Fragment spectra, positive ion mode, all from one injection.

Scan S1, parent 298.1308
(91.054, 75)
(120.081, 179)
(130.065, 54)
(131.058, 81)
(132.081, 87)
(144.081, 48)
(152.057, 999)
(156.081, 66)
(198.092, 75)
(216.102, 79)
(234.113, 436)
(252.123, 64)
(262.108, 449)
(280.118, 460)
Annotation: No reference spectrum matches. No formula scored well. Low-mass fragments fit 156.081 C11H10N+, 132.081 C9H10N+, 130.065 C9H8N+, 120.081 C8H10N+, 91.054 C7H7+. Often a marker: 120.081 (phenylalanine immonium); isomers are possible. Elutes at 72 s.

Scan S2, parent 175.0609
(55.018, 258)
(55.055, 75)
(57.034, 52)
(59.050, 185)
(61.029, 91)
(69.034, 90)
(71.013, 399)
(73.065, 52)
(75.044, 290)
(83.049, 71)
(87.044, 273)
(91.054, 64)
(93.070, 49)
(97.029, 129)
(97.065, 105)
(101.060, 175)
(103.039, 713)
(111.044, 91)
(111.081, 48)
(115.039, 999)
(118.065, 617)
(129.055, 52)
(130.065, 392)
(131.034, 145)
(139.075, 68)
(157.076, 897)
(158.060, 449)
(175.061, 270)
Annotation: Tentative composition C7H11O5+. Elutes at 74 s.
Peak formulas, by exact mass: 55.018 C3H3O+; 55.055 C4H7+; 57.034 C3H5O+; 59.050 C3H7O+; 61.029 C2H5O2+; 69.034 C4H5O+; 71.013 C3H3O2+; 73.065 C4H9O+; 75.044 C3H7O2+; 83.049 C5H7O+ (loss of C2H4O4); 87.044 C4H7O2+ (loss of C3H4O3); 97.029 C5H5O2+ (loss of C2H6O3); 97.065 C6H9O+ (loss of CH2O4); 101.060 C5H9O2+ (loss of C2H2O3); 103.039 C4H7O3+ (loss of C3H4O2); 111.044 C6H7O2+ (loss of CH2O2 + H2O); 115.039 C5H7O3+ (loss of C2H4O2); 129.055 C6H9O3+ (loss of CH2O2); 131.034 C5H7O4+ (loss of C2H4O); 175.061 C7H11O5+ precursor

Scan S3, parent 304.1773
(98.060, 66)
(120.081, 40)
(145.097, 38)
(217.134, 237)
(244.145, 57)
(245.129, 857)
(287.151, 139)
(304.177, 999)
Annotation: [M+H]+ of C15H21N5O2; a weak lead is N=C(N)NCCCC1NC(=O)C(Cc2ccccc2)NC1=O or something close to it. Class: Carboxylic acids and derivatives. Elutes at 75 s.
Chance of each structure for C15H21N5O2 [M+H]+: N=C(N)NCCCC1NC(=O)C(Cc2ccccc2)NC1=O (0.56); other (0.44)
Peak formulas, by exact mass: 98.060 C5H8NO+; 120.081 C8H10N+; 145.097 C6H13N2O2+; 217.134 C13H17N2O+ (loss of C2H5N3O); 244.145 C14H18N3O+ (loss of CH4N2O); 245.129 C14H17N2O2+ (loss of CH5N3); 287.151 C15H19N4O2+ (loss of NH3); 304.177 C15H22N5O2+ precursor

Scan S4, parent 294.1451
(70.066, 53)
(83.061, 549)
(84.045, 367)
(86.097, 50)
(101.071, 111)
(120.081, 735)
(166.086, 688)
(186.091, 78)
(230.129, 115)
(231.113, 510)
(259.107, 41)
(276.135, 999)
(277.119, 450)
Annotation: [M+H]+ of C14H19N3O4; a weak lead is Gln-Phe, NC(=O)CCC(N)C(=O)NC(Cc1ccccc1)C(=O)O or something close to it. Class: Carboxylic acids and derivatives. Elutes at 76 s.
Chance of each structure for C14H19N3O4 [M+H]+: Gln-Phe, NC(=O)CCC(N)C(=O)NC(Cc1ccccc1)C(=O)O (0.69); other (0.31)
Peak formulas, by exact mass: 70.066 C4H8N+; 83.061 C4H7N2+; 84.045 C4H6NO+; 86.097 C5H12N+; 101.071 C4H9N2O+; 120.081 C8H10N+; 166.086 C9H12NO2+; 186.091 C12H12NO+; 230.129 C13H16N3O+ (loss of CH2O2 + H2O); 231.113 C13H15N2O2+ (loss of CH5NO2); 259.107 C14H15N2O3+ (loss of H2O + NH3); 276.135 C14H18N3O3+ (loss of H2O); 277.119 C14H17N2O4+ (loss of NH3)

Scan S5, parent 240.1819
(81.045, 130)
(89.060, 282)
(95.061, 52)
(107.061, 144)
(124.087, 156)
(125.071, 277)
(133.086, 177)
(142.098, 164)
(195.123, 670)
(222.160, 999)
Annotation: Tentative composition C10H26NO5+. A better scan would help confirm this. Elutes at 78 s.

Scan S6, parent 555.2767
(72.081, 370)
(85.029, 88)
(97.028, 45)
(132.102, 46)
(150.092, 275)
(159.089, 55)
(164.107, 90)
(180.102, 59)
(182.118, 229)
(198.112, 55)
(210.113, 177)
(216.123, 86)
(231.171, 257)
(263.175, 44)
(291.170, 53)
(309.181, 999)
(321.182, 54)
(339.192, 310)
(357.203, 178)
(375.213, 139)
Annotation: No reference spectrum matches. No formula scored well. Mass differences fit C6H12O6 to 375.213, C12H20O10 to 231.171. Low-mass fragments fit 164.107 C10H14NO+, 150.092 C9H12NO+, 85.029 C4H5O2+, 72.081 C4H10N+. Elutes at 78 s.

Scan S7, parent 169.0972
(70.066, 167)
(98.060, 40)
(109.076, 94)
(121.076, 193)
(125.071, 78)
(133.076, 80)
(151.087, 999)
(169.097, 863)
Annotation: [M+H]+ of C8H12N2O2; best candidate, uncertain: Cyclo(-Ala-Pro), CC1N=C(O)C2CCCN2C1=O. Elutes at 79 s.
Chance of each structure for C8H12N2O2 [M+H]+: Cyclo(-Ala-Pro), CC1N=C(O)C2CCCN2C1=O (0.53); N-ethenyl-N-[2-[ethenyl(formyl)amino]ethyl]formamide, C=CN(C=O)CCN(C=C)C=O (0.03); 3-[2-[[(Z)-3-oxoprop-1-enyl]amino]ethylamino]prop-2-enal, O=CC=CNCCNC=CC=O (0.03); other (0.41)
Peak formulas, by exact mass: 70.066 C4H8N+ (loss of C4H5NO2); 98.060 C5H8NO+ (loss of C3H5NO); 109.076 C6H9N2+ (loss of C2H4O2); 121.076 C7H9N2+ (loss of CH4O2); 125.071 C6H9N2O+ (loss of C2H4O); 133.076 C8H9N2+ (loss of 2 H2O); 151.087 C8H11N2O+ (loss of H2O); 169.097 C8H13N2O2+ precursor

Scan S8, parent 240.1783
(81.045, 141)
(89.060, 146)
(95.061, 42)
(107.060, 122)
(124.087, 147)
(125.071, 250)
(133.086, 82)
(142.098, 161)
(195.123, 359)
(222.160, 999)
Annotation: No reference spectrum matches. No formula scored well. Elutes at 79 s.

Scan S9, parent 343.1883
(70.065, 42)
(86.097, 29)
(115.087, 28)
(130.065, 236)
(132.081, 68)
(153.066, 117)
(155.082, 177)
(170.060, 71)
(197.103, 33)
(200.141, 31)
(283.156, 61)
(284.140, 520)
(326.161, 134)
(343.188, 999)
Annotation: [M+H]+ of C17H22N6O2; a weak lead is NC(N)=NCCCC1NC(=O)C(Cc2c[nH]c3ccccc23)NC1=O or something close to it. Class: Indoles and derivatives. Elutes at 83 s.
Chance of each structure for C17H22N6O2 [M+H]+: NC(N)=NCCCC1NC(=O)C(Cc2c[nH]c3ccccc23)NC1=O (0.55); other (0.45)
Peak formulas, by exact mass: 70.065 C4H8N+; 86.097 C5H12N+; 115.087 C5H11N2O+; 130.065 C9H8N+; 132.081 C9H10N+; 153.066 C7H9N2O2+; 155.082 C7H11N2O2+; 170.060 C11H8NO+; 197.103 C8H13N4O2+; 283.156 C16H19N4O+ (loss of CH4N2O); 284.140 C16H18N3O2+ (loss of CH5N3); 326.161 C17H20N5O2+ (loss of NH3); 343.188 C17H23N6O2+ precursor

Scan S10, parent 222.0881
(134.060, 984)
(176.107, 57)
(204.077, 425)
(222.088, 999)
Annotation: Tentative composition C10H12N3O3+. Elutes at 84 s.
Peak formulas, by exact mass: 134.060 C8H8NO+ (loss of C2H4N2O2); 204.077 C10H10N3O2+ (loss of H2O); 222.088 C10H12N3O3+ precursor

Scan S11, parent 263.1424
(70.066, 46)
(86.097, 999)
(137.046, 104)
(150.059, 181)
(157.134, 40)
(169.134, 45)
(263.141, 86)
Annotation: Likely formula C11H22N2O3S ([M+H]+, ion C11H23N2O3S+). Class: Carboxylic acids and derivatives. Elutes at 84 s.
Chance of each structure for C11H22N2O3S [M+H]+: Leu-met, CSCCC(NC(=O)C(N)CC(C)C)C(=O)O (0.17); H-Ile-Met-OH, CCC(C)C(N)C(=O)NC(CCSC)C(=O)O (0.07); other (0.76)
Peak formulas, by exact mass: 70.066 C4H8N+; 86.097 C5H12N+; 150.059 C5H12NO2S+; 157.134 C8H17N2O+; 169.134 C9H17N2O+ (loss of C2H6O2S); 263.141 C11H23N2O3S+ precursor

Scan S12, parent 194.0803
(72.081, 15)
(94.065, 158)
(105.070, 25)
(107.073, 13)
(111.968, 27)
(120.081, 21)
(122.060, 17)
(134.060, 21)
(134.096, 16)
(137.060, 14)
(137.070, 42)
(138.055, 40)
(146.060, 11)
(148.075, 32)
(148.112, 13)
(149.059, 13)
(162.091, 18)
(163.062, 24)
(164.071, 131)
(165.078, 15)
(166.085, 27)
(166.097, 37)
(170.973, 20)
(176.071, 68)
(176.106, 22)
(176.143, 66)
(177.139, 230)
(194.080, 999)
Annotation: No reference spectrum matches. No formula scored well. Mass differences fit H2O to 176.071, CO to 166.085, CH2O to 164.071, CH2O2 to 148.075. Low-mass fragments fit 138.055 C7H8NO2+, 134.096 C9H12N+, 120.081 C8H10N+, 105.070 C8H9+, 94.065 C6H8N+, 72.081 C4H10N+. Elutes at 86 s.

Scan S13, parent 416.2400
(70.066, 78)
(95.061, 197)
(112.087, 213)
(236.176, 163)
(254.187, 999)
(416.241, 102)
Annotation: Likely formula C19H33N3O7 ([M+H]+, ion C19H34N3O7+). Elutes at 87 s.
Peak formulas, by exact mass: 70.066 C4H8N+; 95.061 C5H7N2+; 112.087 C5H10N3+; 236.176 C13H22N3O+; 254.187 C13H24N3O2+; 416.241 C19H34N3O7+ precursor

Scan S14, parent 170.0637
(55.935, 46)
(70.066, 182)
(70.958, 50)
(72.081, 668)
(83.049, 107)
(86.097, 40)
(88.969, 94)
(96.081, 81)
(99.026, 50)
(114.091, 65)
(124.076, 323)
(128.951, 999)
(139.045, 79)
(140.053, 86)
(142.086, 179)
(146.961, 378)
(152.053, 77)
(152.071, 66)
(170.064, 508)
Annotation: Tentative composition C8H12NOS+. This spectrum alone may not be enough to confirm it. Elutes at 89 s.

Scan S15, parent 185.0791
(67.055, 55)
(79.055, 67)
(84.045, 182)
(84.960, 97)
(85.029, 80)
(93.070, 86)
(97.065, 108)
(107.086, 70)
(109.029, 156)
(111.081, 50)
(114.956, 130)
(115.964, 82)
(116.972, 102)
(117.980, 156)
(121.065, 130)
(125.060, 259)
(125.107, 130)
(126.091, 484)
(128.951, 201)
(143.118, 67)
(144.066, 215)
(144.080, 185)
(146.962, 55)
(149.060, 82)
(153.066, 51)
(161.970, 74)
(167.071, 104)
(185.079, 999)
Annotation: Tentative composition C7H14NaO4+. This spectrum alone may not be enough to confirm it. Some main peaks are unassigned, so the spectrum may be mixed. Elutes at 89 s.

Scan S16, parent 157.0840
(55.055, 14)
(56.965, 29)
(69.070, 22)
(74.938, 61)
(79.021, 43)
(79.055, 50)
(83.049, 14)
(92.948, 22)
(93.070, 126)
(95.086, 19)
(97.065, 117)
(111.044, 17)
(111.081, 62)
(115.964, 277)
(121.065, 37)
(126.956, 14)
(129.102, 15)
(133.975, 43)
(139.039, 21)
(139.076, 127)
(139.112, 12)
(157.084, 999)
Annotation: Tentative composition C6H14NaO3+. This spectrum alone may not be enough to confirm it. Elutes at 91 s.

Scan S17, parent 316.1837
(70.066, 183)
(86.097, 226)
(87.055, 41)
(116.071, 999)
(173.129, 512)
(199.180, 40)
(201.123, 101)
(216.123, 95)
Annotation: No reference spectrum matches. No formula scored well. Low-mass fragments fit 173.129 C8H17N2O2+, 116.071 C5H10NO2+, 86.097 C5H12N+, 70.066 C4H8N+. Often a marker: 86.097 (leucine or isoleucine immonium), 70.066 (proline immonium); isomers are possible. Elutes at 92 s.

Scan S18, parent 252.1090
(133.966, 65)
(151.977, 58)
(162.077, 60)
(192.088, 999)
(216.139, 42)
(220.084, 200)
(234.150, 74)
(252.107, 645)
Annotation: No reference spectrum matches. Ranked ion formulas (unconfirmed): C10H14N5O3+ (53% of fragment height). Mass differences fit CH4O to 220.084, C2H4O2 to 192.088. Low-mass fragments fit 162.077 C7H8N5+. Elutes at 92 s.

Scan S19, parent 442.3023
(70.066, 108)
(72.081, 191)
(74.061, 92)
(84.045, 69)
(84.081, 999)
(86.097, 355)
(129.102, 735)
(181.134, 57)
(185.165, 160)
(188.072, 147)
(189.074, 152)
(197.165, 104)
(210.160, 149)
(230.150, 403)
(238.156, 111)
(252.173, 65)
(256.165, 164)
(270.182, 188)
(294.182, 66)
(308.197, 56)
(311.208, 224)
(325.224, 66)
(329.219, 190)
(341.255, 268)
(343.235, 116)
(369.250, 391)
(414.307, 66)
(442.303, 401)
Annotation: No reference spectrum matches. Ranked ion formulas (unconfirmed): C21H40N5O5+ (100% of fragment height). Top candidate: [M+H]+ of C21H39N5O5. If C21H40N5O5+: fragments: 414.307 C20H40N5O4+, 369.250 C18H33N4O4+, 341.255 C17H33N4O3+, 329.219 C15H29N4O4+, 325.224 C16H29N4O3+, 311.208 C15H27N4O3+, 308.197 C16H26N3O3+, 294.182 C15H24N3O3+, 270.182 C13H24N3O3+, 256.165 C12H22N3O3+, 230.150 C10H20N3O3+, 210.160 C11H20N3O+, 197.165 C11H21N2O+, 188.072 C11H10NO2+, 185.165 C10H21N2O+, 181.134 C10H17N2O+, 129.102 C6H13N2O+, 86.097 C5H12N+, 84.081 C5H10N+, 84.045 C4H6NO+, 74.061 C3H8NO+, 72.081 C4H10N+, 70.066 C4H8N+. Elutes at 94 s.

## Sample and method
Instrument: Q Exactive
Sample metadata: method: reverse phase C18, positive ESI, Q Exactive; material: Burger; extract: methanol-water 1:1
Title: Burger ingredients common human diet
Tags: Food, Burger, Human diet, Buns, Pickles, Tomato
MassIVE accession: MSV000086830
